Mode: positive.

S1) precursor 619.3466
102.0551;3.6
116.0707;7.4 <C5H10NO2+>
117.1024;12.0 <C5H13N2O+>
120.0809;11.4
129.1022;9.3
130.0502;3.7
132.1020;4.7 <C6H14NO2+>
136.0757;10.7 <C8H10NO+>
147.0765;3.7
148.0604;5.4 <C5H10NO4+>
166.0864;9.4 <C9H12NO2+>
171.0763;4.3 <C7H11N2O3+>
183.1493;6.3 <C10H19N2O+>
187.1076;3.6
201.1233;9.8 <C9H17N2O3+>
209.1284;5.0 <C11H17N2O2+>
211.1080;19.5 <C10H15N2O3+>
212.0921;3.8
213.1234;26.7 <C10H17N2O3+>
228.1345;100.0 <C10H18N3O3+>
229.1185;5.4 <C10H17N2O4+>
229.1549;98.1 <C11H21N2O3+>
230.1586;7.4
233.1285;8.7 <C13H17N2O2+>
243.1344;4.0 <C11H19N2O4+>
245.1136;3.7
247.1293;4.4 <C10H19N2O5+>
261.1237;15.0 <C14H17N2O3+>
263.1392;29.3 <C14H19N2O3+>
284.1604;3.4
308.1965;8.7 <C16H26N3O3+>
314.6868;3.4
317.1617;3.7
391.1982;14.3 <C19H27N4O5+>
392.2188;35.3 <C20H30N3O5+>
393.2221;5.6
Annotation: Best ion formula, uncertain: C30H47N6O8+. RT = 2.9 min

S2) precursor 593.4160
102.0915;5.8 <C5H12NO+>
107.0855;3.0
119.1180;2.9
121.1013;4.2 <C9H13+>
123.0805;6.0 <C8H11O+>
169.0862;2.2
169.1557;2.2
175.1481;2.5
192.0560;2.2
201.1235;10.7 <C9H17N2O3+>
219.1340;7.2 <C9H19N2O4+>
285.1800;2.7
315.0620;3.6
315.0757;3.6
321.2573;4.2 <C24H33+>
339.2680;7.0 <C24H35O+>
437.3530;2.1
439.3692;10.4 <C29H47N2O+>
457.3791;100.0 <C29H49N2O2+>
458.3822;20.4
468.5443;2.3
475.3582;3.9
475.3899;52.4 <C29H51N2O3+>
476.3927;9.2
493.3999;8.9 <C29H53N2O4+>
502.3381;2.3
539.3846;79.6 <C33H51N2O4+ loss of 3 H2O>
540.3875;16.6
551.9207;2.8
557.3534;4.0
557.3953;74.7 <C33H53N2O5+ loss of 2 H2O>
558.3984;17.0
575.4051;15.7 <C33H55N2O6+ loss of H2O>
576.4072;3.0
Annotation: Ion C33H57N2O7+, likely [M+H]+ of C33H56N2O7; structure open. RT = 5.4 min

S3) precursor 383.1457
110.0601;4.3 <C6H8NO+>
110.0714;4.5
112.0757;5.6 <C6H10NO+>
112.1121;12.7 <C7H14N+>
116.0707;18.6 <C5H10NO2+>
120.0809;100.0
130.0654;5.4 <C9H8N+>
132.1019;5.2 <C6H14NO2+>
152.0707;9.1 <C8H10NO2+>
158.1176;22.0 <C8H16NO2+>
166.0865;31.6 <C9H12NO2+>
180.0658;18.7 <C9H10NO3+>
191.1180;92.0 <C11H15N2O+>
195.1497;5.4 <C11H19N2O+>
218.0240;4.6
219.1133;24.2 <C12H15N2O2+>
223.1081;21.4 <C11H15N2O3+>
223.1445;65.1 <C12H19N2O2+>
224.0556;87.0 <C10H10NO5+>
224.1478;5.5
225.0588;6.2
225.1232;4.7 <C11H17N2O3+>
225.1598;5.5
226.1074;5.3 <C11H16NO4+>
237.1236;16.2 <C12H17N2O3+>
239.1391;5.2 <C12H19N2O3+>
251.1023;6.6 <C12H15N2O4+>
252.1231;4.4 <C13H18NO4+>
265.1548;20.5 <C14H21N2O3+>
269.1498;73.8 <C13H21N2O4+>
270.0879;28.0 <C16H14O4+•>
270.1531;7.4
288.1019;7.5
298.0865;7.5
314.0815;11.7
337.1386;18.2 <C16H21N2O6+ loss of CH2O2>
Annotation: Best ion formula, uncertain: C17H23N2O8+. RT = 3.2 min

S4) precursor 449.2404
110.0713;2.7
114.0552;3.1
115.0391;2.4
116.0707;7.0 <C5H10NO2+>
120.0808;100.0
121.0841;4.3
129.1024;3.5
130.0500;2.7
130.0863;2.4
132.0656;38.8 <C5H10NO3+>
132.1020;2.0
136.0757;3.1
148.0605;3.0
171.1129;10.7 <C8H15N2O2+>
182.1177;21.7 <C10H16NO2+>
189.0759;21.4 <C8H13O5+>
189.0871;14.1 <C7H13N2O4+>
200.1283;2.6
210.1124;4.3 <C11H16NO3+>
241.1549;2.4
256.1545;18.6 <C13H22NO4+>
263.1390;2.4
272.1132;2.2
273.1596;7.8 <C16H21N2O2+>
279.1341;15.0 <C14H19N2O4+>
293.1504;2.3
311.1600;3.8
318.1816;5.8 <C17H24N3O3+>
357.1659;3.2
449.2410;2.3 <C22H33N4O6+ precursor>
Annotation: Ion C22H33N4O6+, likely [M+H]+ of C22H32N4O6; structure open. A better scan would help confirm this. RT = 2.6 min

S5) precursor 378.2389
120.0808;7.3
166.0863;11.2 <C9H12NO2+>
185.1649;100.0 <C10H21N2O+>
186.1683;5.7
213.1598;23.3 <C11H21N2O2+>
214.0862;2.1
230.0813;6.0
265.1161;5.6
265.1548;2.4
279.1705;8.1 <C15H23N2O3+ loss of C5H9NO>
Annotation: Tentatively Val-Leu-Phe, CC(C)CC(NC(=O)C(N)C(C)C)C(=O)NC(Cc1ccccc1)C(=O)O or a related isomer (C20H31N3O4, [M+H]+). RT = 3.1 min.
Structure candidates for C20H31N3O4 [M+H]+, most likely first: Val-Leu-Phe, CC(C)CC(NC(=O)C(N)C(C)C)C(=O)NC(Cc1ccccc1)C(=O)O: 0.04; Val-Ile-Phe, CCC(C)C(NC(=O)C(N)C(C)C)C(=O)NC(Cc1ccccc1)C(=O)O: 0.04; Ile-Val-Phe, CCC(C)C(N)C(=O)NC(C(=O)NC(Cc1ccccc1)C(=O)O)C(C)C: 0.04; Leu-Val-Phe, CC(C)CC(N)C(=O)NC(C(=O)NC(Cc1ccccc1)C(=O)O)C(C)C: 0.03; none of these: 0.85

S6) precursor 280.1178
116.0708;6.7 <C5H10NO2+>
120.0809;6.5
144.0656;100.0 <C6H10NO3+>
145.0688;2.5
149.0233;3.3
153.0408;3.8
162.0762;9.7 <C6H12NO4+>
188.1435;2.2
234.1128;6.1 <C13H16NO3+ loss of CH2O2>
234.1491;17.3
239.0896;3.0
280.1201;4.9 <C14H18NO5+ precursor>
Annotation: Tentatively 2-[(2-phenylacetyl)amino]hexanedioic acid, O=C(O)CCCC(NC(=O)Cc1ccccc1)C(=O)O (C14H17NO5, [M+H]+). RT = 2.9 min.
Structure candidates for C14H17NO5 [M+H]+, most likely first: 2-[(2-phenylacetyl)amino]hexanedioic acid, O=C(O)CCCC(NC(=O)Cc1ccccc1)C(=O)O: 0.64; none of these: 0.36

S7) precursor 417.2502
116.0707;11.5 <C5H10NO2+>
120.0809;6.8
141.1023;6.9 <C7H13N2O+>
146.0601;2.6
159.0919;6.8 <C10H11N2+>
166.0864;2.1
171.0652;2.4
184.0967;2.3
185.1650;100.0 <C10H21N2O+>
186.1685;5.3
187.0865;2.3
188.0707;51.4 <C11H10NO2+>
189.0757;26.6
205.0974;35.1 <C11H13N2O2+>
206.1006;2.0
212.0920;5.2 <C10H14NO4+>
213.1599;26.4 <C11H21N2O2+>
214.1634;2.1
224.0559;3.9
240.1231;2.9
256.1545;6.8 <C13H22NO4+>
268.1186;2.3
272.1761;4.5 <C16H22N3O+>
286.1287;6.5
287.1401;2.3
300.1711;2.8
304.1659;8.5 <C16H22N3O3+>
318.1816;2.1
325.1761;27.1
326.1795;3.8
399.2132;7.2
Annotation: Tentatively CC(C)CC(NC(=O)C(N)C(C)C)C(=O)NC(Cc1c[nH]c2ccccc12)C(=O)O or a related isomer (C22H32N4O4, [M+H]+). RT = 3.2 min

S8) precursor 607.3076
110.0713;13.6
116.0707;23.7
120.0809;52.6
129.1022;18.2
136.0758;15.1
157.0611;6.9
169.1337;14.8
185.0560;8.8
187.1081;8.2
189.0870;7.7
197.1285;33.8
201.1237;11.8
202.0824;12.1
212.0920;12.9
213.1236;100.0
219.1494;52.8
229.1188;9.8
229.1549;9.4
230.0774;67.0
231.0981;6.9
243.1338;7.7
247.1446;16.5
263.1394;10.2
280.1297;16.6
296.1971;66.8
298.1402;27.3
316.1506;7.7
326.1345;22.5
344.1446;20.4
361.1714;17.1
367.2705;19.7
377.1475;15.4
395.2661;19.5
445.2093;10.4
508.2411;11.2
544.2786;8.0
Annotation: Low-mass fragments fit 169.1337 C9H17N2O+, 157.0611 C6H9N2O3+, 136.0758 C8H10NO+, 116.0707 C5H10NO2+, 110.0713 C5H8N3+. Commonly read as 136.0758 (tyrosine immonium), though other structures fit. RT = 2.9 min

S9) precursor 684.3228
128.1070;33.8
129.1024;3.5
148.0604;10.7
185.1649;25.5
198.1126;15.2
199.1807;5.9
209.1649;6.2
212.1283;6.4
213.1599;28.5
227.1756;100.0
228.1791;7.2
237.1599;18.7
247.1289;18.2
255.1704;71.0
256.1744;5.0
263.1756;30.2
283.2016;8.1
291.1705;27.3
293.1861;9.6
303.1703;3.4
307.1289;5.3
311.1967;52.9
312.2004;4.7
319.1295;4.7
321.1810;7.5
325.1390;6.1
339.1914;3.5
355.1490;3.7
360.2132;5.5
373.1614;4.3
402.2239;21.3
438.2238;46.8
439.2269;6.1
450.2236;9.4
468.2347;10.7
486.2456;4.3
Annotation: Low-mass fragments fit 148.0604 C5H10NO4+, 128.1070 C7H14NO+. RT = 2.4 min

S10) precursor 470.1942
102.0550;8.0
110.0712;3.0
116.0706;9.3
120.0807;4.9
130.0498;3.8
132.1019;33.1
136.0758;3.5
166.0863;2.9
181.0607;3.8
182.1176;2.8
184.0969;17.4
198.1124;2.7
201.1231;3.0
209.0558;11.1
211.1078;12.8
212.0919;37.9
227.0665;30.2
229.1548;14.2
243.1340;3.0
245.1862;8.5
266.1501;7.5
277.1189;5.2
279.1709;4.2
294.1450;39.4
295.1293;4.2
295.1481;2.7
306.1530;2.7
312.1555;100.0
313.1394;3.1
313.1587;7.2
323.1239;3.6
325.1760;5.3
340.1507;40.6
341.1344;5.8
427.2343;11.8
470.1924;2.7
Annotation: Low-mass fragments fit 132.1019 C6H14NO2+, 116.0706 C5H10NO2+, 102.0550 C4H8NO2+. RT = 3.3 min

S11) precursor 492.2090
135.0666;4.2 <C6H7N4+>
231.0879;7.2 <C11H11N4O2+>
232.0719;33.3 <C11H10N3O3+>
233.0758;2.0
249.0984;8.0 <C11H13N4O3+>
250.0825;8.2 <C11H12N3O4+>
299.1505;27.7 <C16H19N4O2+>
300.1542;2.4
317.1612;100.0 <C16H21N4O3+>
318.1645;8.6
345.1561;8.8 <C17H21N4O4+>
378.1777;3.5
474.1989;11.8 <C22H28N5O7+ loss of H2O>
492.2091;8.5 <C22H30N5O8+ precursor>
Annotation: Best ion formula, uncertain: C22H30N5O8+. RT = 3.8 min

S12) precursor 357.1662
114.0550;26.9 <C5H8NO2+>
116.0707;2.1
175.1189;2.2
182.1177;100.0 <C10H16NO2+>
183.1210;6.8
210.1125;9.6 <C11H16NO3+>
213.1596;2.4
311.1394;16.6
311.1601;4.2 <C15H23N2O5+ loss of CH2O2>
339.1342;2.3
Annotation: Best ion formula, uncertain: C16H25N2O7+. RT = 3.5 min

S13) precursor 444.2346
102.0551;33.7 <C4H8NO2+>
112.1123;12.0 <C7H14N+>
116.0707;8.6 <C5H10NO2+>
120.0809;11.8
128.0708;9.6 <C6H10NO2+>
129.1024;7.9
130.0499;8.9 <C5H8NO3+>
130.0655;4.8 <C9H8N+>
132.1020;10.3 <C6H14NO2+>
147.0767;5.3 <C5H11N2O3+>
156.1022;39.3 <C8H14NO2+>
182.1177;11.4 <C10H16NO2+>
184.0970;4.7 <C9H14NO3+>
185.1652;6.6 <C10H21N2O+>
197.1285;8.6 <C10H17N2O2+>
201.1239;5.9 <C9H17N2O3+>
212.0922;9.4 <C10H14NO4+>
213.1231;6.5 <C10H17N2O3+>
213.1599;10.9 <C11H21N2O2+>
223.1445;4.5 <C12H19N2O2+>
226.1078;8.2 <C11H16NO4+>
231.1705;8.6 <C11H23N2O3+>
241.1188;5.5 <C11H17N2O4+>
241.1549;54.7 <C12H21N2O3+>
243.1341;10.4 <C11H19N2O4+>
245.1863;9.1 <C12H25N2O3+>
249.1236;5.7 <C13H17N2O3+>
257.1497;9.9 <C12H21N2O4+>
267.1341;10.7 <C13H19N2O4+>
269.1500;28.5 <C13H21N2O4+>
285.1448;100.0 <C13H21N2O5+>
286.1486;10.0
287.1602;11.7 <C13H23N2O5+>
313.1395;30.2 <C14H21N2O6+>
397.1610;5.4
426.2239;5.5 <C20H32N3O7+ loss of H2O>
Annotation: Ion C20H34N3O8+, likely [M+H]+ of C20H33N3O8; structure open. RT = 3.2 min

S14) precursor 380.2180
110.0714;4.7 <C5H8N3+>
113.9638;30.9
116.0707;6.5 <C5H10NO2+>
120.0808;22.8
125.1074;4.0 <C7H13N2+>
129.1023;6.2
131.9743;7.0
132.1021;5.4 <C6H14NO2+>
136.0758;2.8
142.1227;33.1 <C8H16NO+>
152.1073;6.2 <C9H14NO+>
166.0864;29.0 <C9H12NO2+>
169.1338;6.8 <C9H17N2O+>
173.0745;8.1
175.1191;3.0
187.1442;100.0 <C9H19N2O2+>
188.1478;6.1
197.1288;4.6 <C10H17N2O2+>
215.1393;58.9 <C10H19N2O3+>
216.1429;4.6
221.0778;15.2
221.1287;11.4 <C12H17N2O2+>
226.0527;22.2
233.0953;4.1 <C17H13O+>
247.0269;5.2
249.0726;3.1
249.1234;7.4 <C13H17N2O3+>
252.0323;4.7
267.1341;64.6 <C13H19N2O4+>
268.1379;6.6
270.0426;3.0
277.1186;5.5 <C14H17N2O4+>
281.0992;8.3
352.1865;5.5 <C17H26N3O5+ loss of C2H4>
362.2075;4.1 <C19H28N3O4+ loss of H2O>
380.2159;9.3 <C19H30N3O5+ precursor>
Annotation: Tentatively Leu-Thr-Phe, CC(C)CC(N)C(=O)NC(C(=O)NC(Cc1ccccc1)C(=O)O)C(C)O or a related isomer (C19H29N3O5, [M+H]+). Likely class: Polypeptides. RT = 2.8 min

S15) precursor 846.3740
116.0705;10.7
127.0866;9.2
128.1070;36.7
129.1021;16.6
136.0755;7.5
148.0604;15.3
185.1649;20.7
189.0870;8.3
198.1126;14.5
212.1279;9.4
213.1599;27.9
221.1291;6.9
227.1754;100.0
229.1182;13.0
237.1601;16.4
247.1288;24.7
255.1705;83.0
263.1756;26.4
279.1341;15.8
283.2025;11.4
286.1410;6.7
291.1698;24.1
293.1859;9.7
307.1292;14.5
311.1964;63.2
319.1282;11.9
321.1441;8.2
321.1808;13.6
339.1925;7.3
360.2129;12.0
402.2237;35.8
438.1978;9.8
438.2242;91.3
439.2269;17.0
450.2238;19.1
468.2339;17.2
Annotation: Low-mass fragments fit 148.0604 C5H10NO4+, 136.0755 C8H10NO+, 128.1070 C7H14NO+, 127.0866 C6H11N2O+, 116.0705 C5H10NO2+. RT = 2.4 min

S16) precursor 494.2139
102.0550;12.1 <C4H8NO2+>
110.0714;2.8
116.0707;7.2 <C5H10NO2+>
120.0808;10.4
128.0706;3.5
129.1022;3.2
130.0499;3.9
132.1020;3.0
136.0758;38.6 <C8H10NO+>
137.0791;3.2
140.0708;4.6 <C7H10NO2+>
147.0443;3.9
148.0604;2.8
162.0915;2.7
166.0865;29.3 <C9H12NO2+>
166.1228;3.1
168.0654;5.4 <C8H10NO3+>
185.0924;6.0 <C8H13N2O3+>
185.1650;12.9 <C10H21N2O+>
186.1682;2.8
201.1235;4.5 <C9H17N2O3+>
203.1027;45.6 <C8H15N2O4+>
206.0814;11.6 <C11H12NO3+>
213.1236;2.7
213.1596;4.3 <C11H21N2O2+>
231.0979;100.0 <C9H15N2O5+>
265.1550;46.5 <C14H21N2O3+>
281.1135;6.0 <C13H17N2O5+>
285.1443;3.1
291.1341;12.3 <C15H19N2O4+>
319.1293;6.6 <C16H19N2O5+>
330.1664;6.2 <C14H24N3O6+>
335.1240;19.5 <C16H19N2O6+>
363.1193;5.3 <C17H19N2O7+>
380.1786;3.8
494.2135;7.7 <C23H32N3O9+ precursor>
Annotation: Best ion formula, uncertain: C23H32N3O9+. RT = 3.0 min

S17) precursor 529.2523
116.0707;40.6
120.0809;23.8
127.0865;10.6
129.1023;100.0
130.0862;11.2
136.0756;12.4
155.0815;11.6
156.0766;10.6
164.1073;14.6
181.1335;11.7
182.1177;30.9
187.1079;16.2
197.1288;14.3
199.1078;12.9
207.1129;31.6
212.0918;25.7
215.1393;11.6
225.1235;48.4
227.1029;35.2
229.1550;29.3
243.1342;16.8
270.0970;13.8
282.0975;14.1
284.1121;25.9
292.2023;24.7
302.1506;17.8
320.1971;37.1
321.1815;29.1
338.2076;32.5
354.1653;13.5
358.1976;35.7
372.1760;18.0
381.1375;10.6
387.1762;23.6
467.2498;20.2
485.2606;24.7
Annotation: Low-mass fragments fit 164.1073 C10H14NO+, 156.0766 C6H10N3O2+, 155.0815 C7H11N2O2+, 136.0756 C8H10NO+, 130.0862 C6H12NO2+, 127.0865 C6H11N2O+, 116.0707 C5H10NO2+. RT = 2.8 min

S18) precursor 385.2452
102.0550;3.3
110.0714;4.7 <C5H8N3+>
116.0707;100.0 <C5H10NO2+>
117.0740;3.3
120.0808;8.2
126.0913;5.3 <C7H12NO+>
129.1023;11.7
130.0501;5.5 <C5H8NO3+>
130.0862;3.5
132.1022;4.6 <C6H14NO2+>
136.0761;5.4 <C8H10NO+>
140.0705;3.1
143.1179;3.8
147.0764;3.5
155.0815;2.6
157.0973;18.2 <C7H13N2O2+>
166.0861;3.5
168.1020;6.8 <C9H14NO2+>
171.1127;4.2 <C8H15N2O2+>
173.0921;5.0 <C7H13N2O3+>
175.1188;2.7
181.0972;3.1
201.1235;3.3
207.1133;2.7
211.1079;3.2
211.1439;3.1
212.0918;20.3 <C10H14NO4+>
215.1391;12.6 <C10H19N2O3+>
225.1599;18.5 <C12H21N2O2+>
227.1385;2.4
229.1549;17.6 <C11H21N2O3+>
257.1137;2.7
270.1815;15.8 <C13H24N3O3+>
271.1404;3.0
286.1759;3.4
325.1762;2.6
Annotation: Ion C18H33N4O5+, likely [M+H]+ of C18H32N4O5; structure open. RT = 2.5 min

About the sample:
Species: Streptomyces sp. YR375
MS platform: Q Exactive
Extract: methanol-water (1:1)
Medium: R2A
Method: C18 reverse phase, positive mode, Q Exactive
Material: culture supernatant
Strain: Streptomyces sp. YR375
Title: Populus trees 153 microbial isolates
